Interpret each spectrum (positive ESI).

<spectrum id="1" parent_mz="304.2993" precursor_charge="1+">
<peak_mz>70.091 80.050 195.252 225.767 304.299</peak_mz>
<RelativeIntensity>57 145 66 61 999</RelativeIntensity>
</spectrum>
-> Ion formula C21H38N+; adduct and structure open. RT 9.3 min.

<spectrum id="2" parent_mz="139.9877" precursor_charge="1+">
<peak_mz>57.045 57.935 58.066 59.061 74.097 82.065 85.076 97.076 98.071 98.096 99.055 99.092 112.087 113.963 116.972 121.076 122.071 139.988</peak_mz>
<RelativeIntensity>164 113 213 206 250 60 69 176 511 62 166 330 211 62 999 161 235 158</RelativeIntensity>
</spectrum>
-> Probably not a sample metabolite as such: nickel adduct ion, NiC4H6N2+. Estimated probability 0.60. RT 9.5 min.

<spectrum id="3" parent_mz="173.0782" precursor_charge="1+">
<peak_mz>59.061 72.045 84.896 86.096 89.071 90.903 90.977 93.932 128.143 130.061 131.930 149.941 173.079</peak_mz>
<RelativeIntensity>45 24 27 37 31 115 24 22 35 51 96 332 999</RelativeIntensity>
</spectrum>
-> Reads as inorganic or metal-containing ion. This scan alone may not settle the call. Estimated probability 0.78. RT 9.3 min.

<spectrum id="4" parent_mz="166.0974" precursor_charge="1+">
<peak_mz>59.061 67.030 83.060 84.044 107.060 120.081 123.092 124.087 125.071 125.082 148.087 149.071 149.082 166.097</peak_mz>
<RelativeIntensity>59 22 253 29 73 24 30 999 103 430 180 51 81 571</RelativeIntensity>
<assignment>"C2H7N2+" "" "C4H7N2+ (C4H5NO lost)" "" "C6H7N2+ (C2H5NO lost)" "" "" "C6H10N3+ (C2H2O lost)" "C6H9N2O+ (C2H3N lost)" "" "C8H10N3+ (H2O lost)" "C8H9N2O+ (NH3 lost)" "" "precursor"</assignment>
</spectrum>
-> C8H12N3O+; most likely C8H11N3O as [M+H]+. No structure assigned. Estimated probability 0.88. RT 9.3 min.
Structure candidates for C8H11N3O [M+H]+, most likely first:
- N-(2,5-dimethylpyrimidin-4-yl)acetamide, CC(=O)Nc1nc(C)ncc1C (in silico) 0.09
- CC(=O)Nc1cnc(C)nc1C (in silico) 0.04
- CC(=O)Nc1nc(C)cnc1C (in silico) 0.04
- something else 0.83

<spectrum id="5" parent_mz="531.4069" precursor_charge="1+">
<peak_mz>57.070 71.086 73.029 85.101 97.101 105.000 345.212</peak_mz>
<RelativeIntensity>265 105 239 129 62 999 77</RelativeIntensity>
<assignment>"C4H9+" "C5H11+" "C3H5O2+" "C6H13+" "C7H13+" "C3H5O2S+" ""</assignment>
</spectrum>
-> [M+H]+ of C30H58O5S; probably CCCCCCCCCCCCOC(=O)CCSCCC(=O)OCCCCCCC(O)CCCCC or a near isomer. Estimated probability 0.86. RT 9.6 min.
Structure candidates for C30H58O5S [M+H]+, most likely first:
- Didodecyl 3,3'-sulphinylbispropionate, CCCCCCCCCCCCOC(=O)CC[S+]([O-])CCC(=O)OCCCCCCCCCCCC 0.30
- CCCCCCCCCCCCOC(=O)CCSCCC(=O)OCCCCCCC(O)CCCCC 0.05
- CCCCCCCCCCCCOC(=O)CCSCC(O)C(=O)OCCCCCCCCCCCC 0.04
- CC(C)CCCCCCCCCOC(=O)CC[S+]([O-])CCC(=O)OCCCCCCCCCC(C)C (in silico) 0.03
- CCCCCCCCCCCCOC(=O)CCSCCC(=O)OCCCCCCCCCCCCO (in silico) 0.03
- something else 0.55

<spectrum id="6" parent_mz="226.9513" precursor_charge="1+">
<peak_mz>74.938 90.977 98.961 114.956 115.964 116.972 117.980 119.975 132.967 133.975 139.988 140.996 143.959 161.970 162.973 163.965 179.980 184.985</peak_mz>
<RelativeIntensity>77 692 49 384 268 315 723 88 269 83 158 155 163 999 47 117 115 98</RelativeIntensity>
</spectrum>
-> Reads as inorganic or metal-containing ion. Estimated probability 0.80. RT 9.2 min.

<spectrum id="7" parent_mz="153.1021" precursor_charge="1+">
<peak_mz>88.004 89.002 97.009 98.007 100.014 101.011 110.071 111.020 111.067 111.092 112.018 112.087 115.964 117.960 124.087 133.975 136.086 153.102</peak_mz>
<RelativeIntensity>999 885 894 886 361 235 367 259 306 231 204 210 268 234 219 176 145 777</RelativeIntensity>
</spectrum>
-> Ion formula probably C8H13N2O+. The call may need more than this one scan. Much of the strong signal is not assigned to this ion. RT 9.3 min.

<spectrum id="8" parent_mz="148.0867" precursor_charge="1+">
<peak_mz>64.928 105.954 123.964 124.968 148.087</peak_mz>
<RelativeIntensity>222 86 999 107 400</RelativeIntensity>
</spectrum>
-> Ion formula probably C8H10N3+. May be an in-source fragment. Much of the strong signal is not assigned to this ion. RT 9.1 min.

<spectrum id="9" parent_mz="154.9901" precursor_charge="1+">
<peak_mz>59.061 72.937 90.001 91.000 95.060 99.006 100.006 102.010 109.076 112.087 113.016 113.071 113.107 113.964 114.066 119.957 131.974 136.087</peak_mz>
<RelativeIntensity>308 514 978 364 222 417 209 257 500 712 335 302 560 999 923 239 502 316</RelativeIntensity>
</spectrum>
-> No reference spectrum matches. Formula: undetermined. RT 9.1 min.

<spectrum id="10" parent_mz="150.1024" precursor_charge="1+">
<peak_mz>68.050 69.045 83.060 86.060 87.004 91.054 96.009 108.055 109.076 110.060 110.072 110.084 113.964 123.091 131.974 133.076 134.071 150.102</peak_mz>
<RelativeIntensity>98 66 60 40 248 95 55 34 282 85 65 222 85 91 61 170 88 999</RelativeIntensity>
<assignment>"C4H6N+ (C4H6N2 lost)" "C3H5N2+ (C5H7N lost)" "C4H7N2+ (C4H5N lost)" "" "" "C7H7+ (CH5N3 lost)" "" "C5H6N3+ (C3H6 lost)" "C6H9N2+ (C2H3N lost)" "" "C5H8N3+ (C3H4 lost)" "" "" "C7H11N2+ (HCN lost)" "" "C8H9N2+ (NH3 lost)" "C7H8N3+ (CH4 lost)" "precursor"</assignment>
</spectrum>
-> Ion formula probably C8H12N3+. Estimated probability 0.78. RT 9.1 min.

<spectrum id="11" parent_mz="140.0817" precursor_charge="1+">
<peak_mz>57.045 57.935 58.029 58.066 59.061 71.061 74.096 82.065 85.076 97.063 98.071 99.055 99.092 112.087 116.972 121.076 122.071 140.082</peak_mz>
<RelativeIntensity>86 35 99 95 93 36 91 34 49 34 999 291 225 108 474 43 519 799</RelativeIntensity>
<assignment>"C2H5N2+ (C4H5NO lost)" "" "C2H4NO+ (C4H6N2 lost)" "C3H8N+ (C3H2N2O lost)" "C2H7N2+ (C4H3NO lost)" "" "" "" "C4H9N2+ (C2HNO lost)" "" "C4H8N3+ (C2H2O lost)" "C4H7N2O+ (C2H3N lost)" "" "C5H10N3+ (CO lost)" "" "" "C6H8N3+ (H2O lost)" "precursor"</assignment>
</spectrum>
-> C6H10N3O+; most likely C6H9N3O as [M+H]+. No structure assigned. Estimated probability 0.84. RT 9.6 min.

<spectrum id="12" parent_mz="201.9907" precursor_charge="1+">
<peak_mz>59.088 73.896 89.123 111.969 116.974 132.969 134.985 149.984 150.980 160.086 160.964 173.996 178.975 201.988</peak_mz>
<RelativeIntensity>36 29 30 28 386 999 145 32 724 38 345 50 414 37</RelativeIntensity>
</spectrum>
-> Reads as inorganic or metal-containing ion. Estimated probability 0.80. RT 9.2 min.

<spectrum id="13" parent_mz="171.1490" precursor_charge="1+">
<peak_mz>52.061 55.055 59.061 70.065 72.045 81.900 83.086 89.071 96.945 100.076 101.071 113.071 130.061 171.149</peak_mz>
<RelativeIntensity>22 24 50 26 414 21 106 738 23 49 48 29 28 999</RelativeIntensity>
<assignment>"" "" "C2H7N2+" "" "C3H6NO+ (C6H13N lost)" "" "C6H11+ (C3H8N2O lost)" "C3H9N2O+ (C6H10 lost)" "" "C5H10NO+ (C4H9N lost)" "C4H9N2O+ (C5H10 lost)" "" "" "precursor"</assignment>
</spectrum>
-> C9H19N2O+; most likely C9H18N2O as [M+H]+. No structure assigned. Estimated probability 0.89. RT 9.4 min.
Structure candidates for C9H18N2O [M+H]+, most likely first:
- 3-Cyclohexyl-1,1-dimethylurea, CN(C)C(=O)NC1CCCCC1 0.28
- something else 0.72

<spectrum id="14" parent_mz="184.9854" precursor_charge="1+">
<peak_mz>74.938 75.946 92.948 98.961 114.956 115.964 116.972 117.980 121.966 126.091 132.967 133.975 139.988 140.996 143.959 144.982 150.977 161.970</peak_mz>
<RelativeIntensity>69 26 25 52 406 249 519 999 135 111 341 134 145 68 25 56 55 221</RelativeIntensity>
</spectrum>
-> Reads as inorganic or metal-containing ion. Estimated probability 0.80. RT 9.5 min.

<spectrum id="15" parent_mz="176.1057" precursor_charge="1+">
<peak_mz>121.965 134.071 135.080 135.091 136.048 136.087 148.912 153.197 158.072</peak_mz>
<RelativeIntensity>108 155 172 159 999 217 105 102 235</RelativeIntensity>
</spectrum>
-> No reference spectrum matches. Formula: undetermined. Small ions: 135.091 C8H11N2+, 134.071 C7H8N3+. RT 9.6 min.

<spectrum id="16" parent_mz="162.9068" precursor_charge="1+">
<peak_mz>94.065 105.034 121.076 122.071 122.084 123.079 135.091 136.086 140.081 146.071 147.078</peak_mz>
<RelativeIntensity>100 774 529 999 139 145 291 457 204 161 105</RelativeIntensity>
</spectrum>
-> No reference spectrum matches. Formula: undetermined. RT 9.2 min.

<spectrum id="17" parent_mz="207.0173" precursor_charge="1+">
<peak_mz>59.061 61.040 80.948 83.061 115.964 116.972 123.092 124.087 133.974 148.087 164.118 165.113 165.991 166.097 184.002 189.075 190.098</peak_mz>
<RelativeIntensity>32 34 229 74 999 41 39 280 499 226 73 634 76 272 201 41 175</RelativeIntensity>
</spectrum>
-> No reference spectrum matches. Formula: undetermined. Small ions: 83.061 C4H7N2+. RT 9.3 min.

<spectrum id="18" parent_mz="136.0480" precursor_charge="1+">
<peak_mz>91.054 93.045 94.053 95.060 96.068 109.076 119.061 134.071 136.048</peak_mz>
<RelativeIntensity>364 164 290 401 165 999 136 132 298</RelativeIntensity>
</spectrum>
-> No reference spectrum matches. Formula: undetermined. RT 9.7 min.

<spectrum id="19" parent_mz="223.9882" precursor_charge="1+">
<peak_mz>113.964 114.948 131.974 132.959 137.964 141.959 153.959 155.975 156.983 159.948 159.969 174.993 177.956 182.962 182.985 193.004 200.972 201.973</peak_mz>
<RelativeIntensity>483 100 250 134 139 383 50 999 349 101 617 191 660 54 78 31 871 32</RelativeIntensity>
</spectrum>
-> Reads as inorganic or metal-containing ion. Estimated probability 0.80. RT 9.2 min.

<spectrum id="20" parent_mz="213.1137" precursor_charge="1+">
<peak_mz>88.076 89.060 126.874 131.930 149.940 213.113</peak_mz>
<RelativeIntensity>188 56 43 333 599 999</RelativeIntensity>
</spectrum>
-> Reads as inorganic or metal-containing ion. This scan alone may not settle the call. Estimated probability 0.74. RT 9.3 min.

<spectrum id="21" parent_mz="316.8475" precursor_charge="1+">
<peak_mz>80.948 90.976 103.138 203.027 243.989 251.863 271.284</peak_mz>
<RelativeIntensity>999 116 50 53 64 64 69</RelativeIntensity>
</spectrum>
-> Reads as inorganic or metal-containing ion. Estimated probability 0.80. RT 9.3 min.

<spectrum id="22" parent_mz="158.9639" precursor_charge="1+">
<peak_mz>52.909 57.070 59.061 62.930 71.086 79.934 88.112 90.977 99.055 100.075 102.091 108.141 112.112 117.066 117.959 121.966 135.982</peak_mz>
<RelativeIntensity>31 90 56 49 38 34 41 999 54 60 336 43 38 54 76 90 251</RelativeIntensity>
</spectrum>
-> Reads as inorganic or metal-containing ion. Estimated probability 0.80. RT 9.3 min.

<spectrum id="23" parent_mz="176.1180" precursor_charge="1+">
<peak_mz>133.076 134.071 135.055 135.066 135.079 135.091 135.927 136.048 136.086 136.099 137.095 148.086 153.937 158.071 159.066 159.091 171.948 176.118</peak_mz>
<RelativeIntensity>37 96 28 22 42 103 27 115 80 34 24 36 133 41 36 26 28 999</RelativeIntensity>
<assignment>"C8H9N2+ (C2H5N lost)" "C7H8N3+ (C3H6 lost)" "" "" "C7H9N3+•" "C8H11N2+ (C2H3N lost)" "" "" "C7H10N3+ (C3H4 lost)" "C8H12N2+•" "C7H11N3+•" "C8H10N3+ (C2H4 lost)" "" "" "" "C10H11N2+ (NH3 lost)" "" "precursor"</assignment>
</spectrum>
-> Ion formula probably C10H14N3+. Estimated probability 0.66. RT 9.3 min.

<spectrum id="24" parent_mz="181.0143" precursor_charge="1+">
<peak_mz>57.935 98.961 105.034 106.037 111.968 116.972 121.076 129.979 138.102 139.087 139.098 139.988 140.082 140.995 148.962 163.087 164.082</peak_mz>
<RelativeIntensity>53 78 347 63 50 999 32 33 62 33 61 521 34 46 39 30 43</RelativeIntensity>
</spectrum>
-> Reads as inorganic or metal-containing ion. Estimated probability 0.80. RT 9.2 min.

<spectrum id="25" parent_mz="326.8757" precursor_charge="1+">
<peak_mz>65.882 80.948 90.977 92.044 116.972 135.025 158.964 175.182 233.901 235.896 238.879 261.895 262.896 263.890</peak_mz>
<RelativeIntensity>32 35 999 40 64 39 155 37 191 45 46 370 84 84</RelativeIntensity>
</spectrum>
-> Reads as inorganic or metal-containing ion. Estimated probability 0.80. RT 9.2 min.

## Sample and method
Organism: Homo sapiens
Acquired on: Q Exactive
Method: C18 RP-UHPLC, positive mode, Q Exactive
Material: urine
Dataset: IIN - Seed Urine Data
